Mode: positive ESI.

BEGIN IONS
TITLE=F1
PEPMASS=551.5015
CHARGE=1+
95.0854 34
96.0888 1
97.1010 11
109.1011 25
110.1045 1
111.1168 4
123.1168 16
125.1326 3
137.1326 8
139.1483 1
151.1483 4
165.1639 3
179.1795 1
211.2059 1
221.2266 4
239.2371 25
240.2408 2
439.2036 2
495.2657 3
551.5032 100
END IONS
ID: Composition C35H67O4+; not identified further. Likely class: Glycerolipids. Confidence 1.00. Eluted at 61.1 min.
Peaks: 95.0854: C7H11+ | 97.1010: C7H13+ | 109.1011: C8H13+ | 111.1168: C8H15+ | 123.1168: C9H15+ | 125.1326: C9H17+ | 137.1326: C10H17+ | 151.1483: C11H19+ | 165.1639: C12H21+ | 221.2266: C16H29+ | 239.2371: C16H31O+ | 551.5032: C35H67O4+ (precursor)

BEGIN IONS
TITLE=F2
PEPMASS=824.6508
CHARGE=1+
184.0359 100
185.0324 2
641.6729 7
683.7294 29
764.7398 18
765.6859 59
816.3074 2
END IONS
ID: Ion formula probably C48H91NO7P+. A better scan would help confirm this. Eluted at 61.2 min.

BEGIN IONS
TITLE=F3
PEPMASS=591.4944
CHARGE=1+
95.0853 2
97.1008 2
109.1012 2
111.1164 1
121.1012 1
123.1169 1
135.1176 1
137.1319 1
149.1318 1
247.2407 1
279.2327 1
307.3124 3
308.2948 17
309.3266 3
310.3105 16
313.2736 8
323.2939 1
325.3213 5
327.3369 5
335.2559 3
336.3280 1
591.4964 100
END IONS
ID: Ion formula probably C35H68NaO5+. Eluted at 61.2 min.

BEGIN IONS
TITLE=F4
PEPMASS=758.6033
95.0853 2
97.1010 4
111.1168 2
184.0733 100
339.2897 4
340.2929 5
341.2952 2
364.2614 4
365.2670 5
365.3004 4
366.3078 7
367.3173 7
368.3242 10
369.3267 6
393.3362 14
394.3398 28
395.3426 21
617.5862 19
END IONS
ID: Ion formula probably C43H85NO7P+. Likely class: Glycerophospholipids. Confidence 0.81. Eluted at 61.2 min.
Peaks: 184.0733: C5H15NO4P+ | 393.3362: C25H45O3+ | 617.5862: C41H77O3+ loss of C2H8NO4P

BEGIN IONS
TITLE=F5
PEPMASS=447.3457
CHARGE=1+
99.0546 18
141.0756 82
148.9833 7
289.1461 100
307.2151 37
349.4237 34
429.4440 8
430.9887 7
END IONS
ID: Ion formula probably C28H47O4+. A better scan would help confirm this. Some main peaks are unassigned, so the spectrum may be mixed. Eluted at 61.2 min.

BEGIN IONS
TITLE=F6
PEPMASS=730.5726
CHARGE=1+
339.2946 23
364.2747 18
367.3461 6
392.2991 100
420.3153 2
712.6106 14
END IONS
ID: Composition C41H81NO7P+; not identified further. Eluted at 61.3 min.

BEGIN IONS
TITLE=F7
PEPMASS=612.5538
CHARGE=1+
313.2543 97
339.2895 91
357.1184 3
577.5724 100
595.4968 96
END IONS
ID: Ion formula probably C37H74NO5+. Some main peaks are unassigned, so the spectrum may be mixed. Eluted at 61.3 min.

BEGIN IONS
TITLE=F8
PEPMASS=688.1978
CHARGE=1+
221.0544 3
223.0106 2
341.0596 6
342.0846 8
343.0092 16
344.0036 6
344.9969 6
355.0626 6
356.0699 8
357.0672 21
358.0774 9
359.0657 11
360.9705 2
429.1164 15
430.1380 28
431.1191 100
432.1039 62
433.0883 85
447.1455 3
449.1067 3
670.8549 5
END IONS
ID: Formula candidates: C34H35NNaO13+, score 0.13. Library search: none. Eluted at 61.4 min.

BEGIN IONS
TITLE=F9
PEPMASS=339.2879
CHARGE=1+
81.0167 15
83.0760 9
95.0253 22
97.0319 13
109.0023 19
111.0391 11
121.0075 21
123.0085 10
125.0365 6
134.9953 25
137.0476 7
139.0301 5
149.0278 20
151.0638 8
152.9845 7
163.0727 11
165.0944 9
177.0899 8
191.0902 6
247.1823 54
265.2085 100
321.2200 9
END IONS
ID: Composition C21H39O3+; not identified further. A better scan would help confirm this. Some main peaks are unassigned, so the spectrum may be mixed. Eluted at 61.4 min.

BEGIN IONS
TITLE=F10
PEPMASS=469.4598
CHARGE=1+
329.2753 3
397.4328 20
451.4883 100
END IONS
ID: Ion formula probably C30H61O3+. A better scan would help confirm this. Eluted at 61.4 min.

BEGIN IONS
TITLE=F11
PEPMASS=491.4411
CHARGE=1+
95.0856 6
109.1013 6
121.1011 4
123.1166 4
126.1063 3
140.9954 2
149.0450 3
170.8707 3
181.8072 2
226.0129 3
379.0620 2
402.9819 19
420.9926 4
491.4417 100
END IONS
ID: Ion formula probably C30H60NaO3+. This ion alone may not settle the call. Eluted at 61.4 min.

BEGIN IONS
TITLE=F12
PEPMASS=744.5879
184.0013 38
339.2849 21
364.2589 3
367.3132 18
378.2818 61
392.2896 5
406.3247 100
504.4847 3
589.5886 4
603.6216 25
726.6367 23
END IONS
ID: Ion formula probably C42H83NO7P+. A better scan would help confirm this. Confidence 0.69. Eluted at 61.5 min.
Peaks: 184.0013: C3H7NO6P+

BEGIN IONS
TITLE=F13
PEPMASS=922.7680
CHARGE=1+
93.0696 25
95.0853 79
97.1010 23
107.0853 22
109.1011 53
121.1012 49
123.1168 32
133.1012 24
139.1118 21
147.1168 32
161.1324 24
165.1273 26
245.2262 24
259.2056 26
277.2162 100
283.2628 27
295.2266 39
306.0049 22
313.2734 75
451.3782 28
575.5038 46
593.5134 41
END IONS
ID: Ion formula probably C55H104NO9+. Eluted at 61.5 min.
Peaks: 93.0696: C7H9+ | 95.0853: C7H11+ | 97.1010: C7H13+ | 107.0853: C8H11+ | 109.1011: C8H13+ | 121.1012: C9H13+ | 123.1168: C9H15+ | 133.1012: C10H13+ | 139.1118: C9H15O+ | 147.1168: C11H15+ | 161.1324: C12H17+ | 165.1273: C11H17O+ | 245.2262: C18H29+ | 259.2056: C18H27O+ | 277.2162: C18H29O2+ | 283.2628: C18H35O2+ | 295.2266: C18H31O3+ | 313.2734: C19H37O3+ | 451.3782: C28H51O4+ | 575.5038: C37H67O4+ | 593.5134: C37H69O5+

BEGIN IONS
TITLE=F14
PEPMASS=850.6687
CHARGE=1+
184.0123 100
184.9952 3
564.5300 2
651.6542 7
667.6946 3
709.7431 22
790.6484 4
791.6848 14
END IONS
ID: A weak lead: PC 42:3, C50H94NO8P, [M+H-H2O]+. A better scan would help confirm this. Confidence 0.53. Eluted at 61.6 min.

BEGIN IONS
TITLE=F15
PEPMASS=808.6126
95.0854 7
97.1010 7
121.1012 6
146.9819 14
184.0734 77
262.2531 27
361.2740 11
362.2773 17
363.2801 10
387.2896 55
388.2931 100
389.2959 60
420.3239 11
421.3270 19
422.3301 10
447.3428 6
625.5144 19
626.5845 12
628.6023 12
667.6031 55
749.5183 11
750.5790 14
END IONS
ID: Fragments with one fitting formula: 121.1012 C9H13+, 97.1010 C7H13+, 95.0854 C7H11+. Formula: undetermined. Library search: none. Eluted at 61.6 min.

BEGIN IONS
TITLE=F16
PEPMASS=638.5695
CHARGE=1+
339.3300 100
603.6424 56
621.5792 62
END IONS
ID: Composition C39H76NO5+; not identified further. A better scan would help confirm this. Some main peaks are unassigned, so the spectrum may be mixed. Eluted at 61.6 min.

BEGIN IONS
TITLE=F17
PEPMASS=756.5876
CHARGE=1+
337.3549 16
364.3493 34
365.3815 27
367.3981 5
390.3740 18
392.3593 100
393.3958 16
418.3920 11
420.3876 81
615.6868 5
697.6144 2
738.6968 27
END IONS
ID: Composition C43H83NO7P+; not identified further. A better scan would help confirm this. Eluted at 61.6 min.

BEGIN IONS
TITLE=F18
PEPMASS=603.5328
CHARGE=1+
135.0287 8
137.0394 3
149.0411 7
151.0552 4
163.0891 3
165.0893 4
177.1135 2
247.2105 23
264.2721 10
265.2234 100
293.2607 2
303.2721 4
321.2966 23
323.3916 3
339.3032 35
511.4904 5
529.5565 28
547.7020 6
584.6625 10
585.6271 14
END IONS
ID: Ion formula probably C39H71O4+. Eluted at 61.7 min.

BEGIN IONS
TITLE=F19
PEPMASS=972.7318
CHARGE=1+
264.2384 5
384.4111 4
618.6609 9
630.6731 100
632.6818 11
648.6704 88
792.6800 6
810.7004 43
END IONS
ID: Composition C54H102NO13+; not identified further. A better scan would help confirm this. Eluted at 61.7 min.

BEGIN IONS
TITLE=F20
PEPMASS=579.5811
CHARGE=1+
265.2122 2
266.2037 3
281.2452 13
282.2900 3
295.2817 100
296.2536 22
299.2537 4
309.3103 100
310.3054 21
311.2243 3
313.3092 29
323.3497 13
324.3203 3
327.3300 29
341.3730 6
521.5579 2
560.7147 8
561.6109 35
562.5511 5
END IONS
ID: Composition C37H75N2O2+; not identified further. A better scan would help confirm this. Some main peaks are unassigned, so the spectrum may be mixed. Eluted at 61.8 min.

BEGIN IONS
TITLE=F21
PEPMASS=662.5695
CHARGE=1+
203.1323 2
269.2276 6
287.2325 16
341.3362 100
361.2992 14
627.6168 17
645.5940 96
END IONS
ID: Ion formula probably C41H76NO5+. A better scan would help confirm this. Some main peaks are unassigned, so the spectrum may be mixed. Eluted at 61.9 min.

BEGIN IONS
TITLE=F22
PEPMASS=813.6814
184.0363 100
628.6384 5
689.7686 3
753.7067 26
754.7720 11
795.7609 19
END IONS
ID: Ion C47H94N2O6P+, likely [M+H]+ of C47H93N2O6P; structure open. Likely class: Sphingolipids. A better scan would help confirm this. Confidence 0.79. Eluted at 61.9 min.
Peaks: 184.0363: C4H11NO5P+ | 628.6384: C43H82NO+ loss of C4H12NO5P

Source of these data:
Sample origin: Homo sapiens
MS platform: LTQ Orbitrap Velos
Study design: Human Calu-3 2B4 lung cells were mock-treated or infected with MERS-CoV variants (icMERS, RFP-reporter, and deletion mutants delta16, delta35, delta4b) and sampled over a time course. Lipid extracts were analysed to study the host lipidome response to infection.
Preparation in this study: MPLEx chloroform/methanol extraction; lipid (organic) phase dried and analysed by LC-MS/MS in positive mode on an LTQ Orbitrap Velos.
Time: 3 hours
Treatment: icMERS-CoV infection
Material: Calu-3 2B4 cells
Method: lipidomics, positive mode
Project: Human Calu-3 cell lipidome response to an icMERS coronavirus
